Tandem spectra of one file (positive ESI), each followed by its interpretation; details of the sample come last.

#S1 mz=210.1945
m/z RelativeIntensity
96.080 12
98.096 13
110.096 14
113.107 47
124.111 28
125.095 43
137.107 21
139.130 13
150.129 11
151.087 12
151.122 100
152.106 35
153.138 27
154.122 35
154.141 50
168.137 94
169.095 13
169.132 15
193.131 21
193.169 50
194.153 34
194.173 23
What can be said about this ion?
Composition C12H24N3+; not identified further. A better scan would help confirm this. Elutes at 80.2 min.

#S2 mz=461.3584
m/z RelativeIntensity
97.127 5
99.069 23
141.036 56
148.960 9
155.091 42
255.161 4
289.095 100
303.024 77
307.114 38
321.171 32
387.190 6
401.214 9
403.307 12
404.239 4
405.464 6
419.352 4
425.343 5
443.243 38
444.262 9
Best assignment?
Ion formula probably C29H49O4+. A better scan would help confirm this. Some main peaks are unassigned, so the spectrum may be mixed. Elutes at 80.2 min.

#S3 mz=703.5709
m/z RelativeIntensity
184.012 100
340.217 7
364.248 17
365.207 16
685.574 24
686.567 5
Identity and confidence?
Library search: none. Tentative formulas, best first: C39H80N2O6P+ (69% of fragment height). Elutes at 80.8 min.

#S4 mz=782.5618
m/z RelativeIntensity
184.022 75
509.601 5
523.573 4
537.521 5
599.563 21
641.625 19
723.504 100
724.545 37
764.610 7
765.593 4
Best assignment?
Ion formula probably C44H81NO8P+. Elutes at 80.6 min.

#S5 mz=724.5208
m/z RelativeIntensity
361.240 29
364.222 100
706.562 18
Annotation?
Composition C41H75NO7P+; not identified further. Likely class: Glycerophospholipids. A better scan would help confirm this. (p = 0.96). Elutes at 79.7 min.
Assigned peaks: 361.240 C25H31NO+•; 364.222 C17H35NO5P+

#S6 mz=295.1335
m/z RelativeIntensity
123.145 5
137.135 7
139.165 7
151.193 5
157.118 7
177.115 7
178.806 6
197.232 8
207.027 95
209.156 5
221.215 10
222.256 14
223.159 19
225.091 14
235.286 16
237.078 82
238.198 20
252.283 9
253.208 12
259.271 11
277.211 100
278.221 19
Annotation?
Reads as siloxane background ion. A better scan would help confirm this. (p = 0.93). Elutes at 80.7 min.

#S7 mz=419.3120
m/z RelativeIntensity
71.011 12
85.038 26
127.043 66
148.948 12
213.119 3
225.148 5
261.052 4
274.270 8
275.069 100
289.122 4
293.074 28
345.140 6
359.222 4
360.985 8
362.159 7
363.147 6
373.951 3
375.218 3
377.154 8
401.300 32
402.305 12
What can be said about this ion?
Ion formula probably C26H43O4+. Some main peaks are unassigned, so the spectrum may be mixed. Elutes at 79.9 min.

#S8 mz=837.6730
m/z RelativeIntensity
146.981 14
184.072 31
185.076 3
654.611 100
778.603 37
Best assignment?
Likely the lipid SM 42:1;O2 (C47H95N2O6P, [M+Na]+). (p = 0.81). Elutes at 80.5 min.
Assigned peaks: 146.981 C2H5NaO4P+; 778.603 C44H86NNaO6P+ (loss of C3H9N)

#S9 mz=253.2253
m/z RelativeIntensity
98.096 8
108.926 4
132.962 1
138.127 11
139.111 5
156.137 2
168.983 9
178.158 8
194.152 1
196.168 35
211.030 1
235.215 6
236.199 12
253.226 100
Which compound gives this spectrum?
Ion formula probably C15H29N2O+. A better scan would help confirm this. (p = 0.87). Elutes at 79.9 min.
Assigned peaks: 98.096 C6H12N+; 138.127 C9H16N+; 139.111 C9H15O+; 156.137 C9H18NO+ (loss of C6H11N); 178.158 C12H20N+ (loss of C3H9NO); 196.168 C12H22NO+ (loss of C3H7N); 235.215 C15H27N2+ (loss of H2O); 236.199 C15H26NO+ (loss of NH3); 253.226 C15H29N2O+ precursor

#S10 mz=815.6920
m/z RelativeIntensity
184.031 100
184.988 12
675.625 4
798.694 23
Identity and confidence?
Ion formula probably C47H96N2O6P+. Elutes at 80.4 min.

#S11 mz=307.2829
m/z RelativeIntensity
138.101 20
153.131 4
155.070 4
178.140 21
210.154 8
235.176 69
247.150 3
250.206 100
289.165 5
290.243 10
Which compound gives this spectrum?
Composition C18H35N4+; not identified further. A better scan would help confirm this. Some main peaks are unassigned, so the spectrum may be mixed. Elutes at 79.9 min.

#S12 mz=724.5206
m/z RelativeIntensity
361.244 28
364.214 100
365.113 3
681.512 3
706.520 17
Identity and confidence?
Composition C41H75NO7P+; not identified further. Likely class: Glycerophospholipids. A better scan would help confirm this. (p = 0.98). Elutes at 80.7 min.
Assigned peaks: 364.214 C21H33O3P+•

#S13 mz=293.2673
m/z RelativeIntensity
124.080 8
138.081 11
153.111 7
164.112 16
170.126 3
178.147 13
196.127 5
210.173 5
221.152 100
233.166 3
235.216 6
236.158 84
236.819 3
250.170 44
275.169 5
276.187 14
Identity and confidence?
Composition C17H33N4+; not identified further. A better scan would help confirm this. Some main peaks are unassigned, so the spectrum may be mixed. Elutes at 80.1 min.

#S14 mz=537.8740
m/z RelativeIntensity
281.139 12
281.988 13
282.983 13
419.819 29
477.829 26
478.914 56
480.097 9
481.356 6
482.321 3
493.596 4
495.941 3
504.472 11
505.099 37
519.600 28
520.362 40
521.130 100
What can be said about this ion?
Reads as inorganic or metal-containing ion. A better scan would help confirm this. (p = 0.78). Elutes at 80.7 min.

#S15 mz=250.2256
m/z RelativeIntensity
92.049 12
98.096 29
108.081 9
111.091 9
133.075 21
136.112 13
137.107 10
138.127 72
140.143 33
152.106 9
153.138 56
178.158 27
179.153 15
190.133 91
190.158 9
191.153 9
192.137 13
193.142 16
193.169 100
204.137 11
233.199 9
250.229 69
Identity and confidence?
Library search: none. No formula scored well. Small ions: 153.138 C9H17N2+, 140.143 C9H18N+, 138.127 C9H16N+, 137.107 C8H13N2+, 136.112 C9H14N+, 111.091 C6H11N2+, 108.081 C7H10N+, 98.096 C6H12N+, 92.049 C6H6N+. Elutes at 80.5 min.

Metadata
Organism: Mus musculus
Run details: material: lung; method: LC-MS/MS lipidomics, HSS T3 column, Velos Orbitrap, positive mode; strain: C57BL/6J
Data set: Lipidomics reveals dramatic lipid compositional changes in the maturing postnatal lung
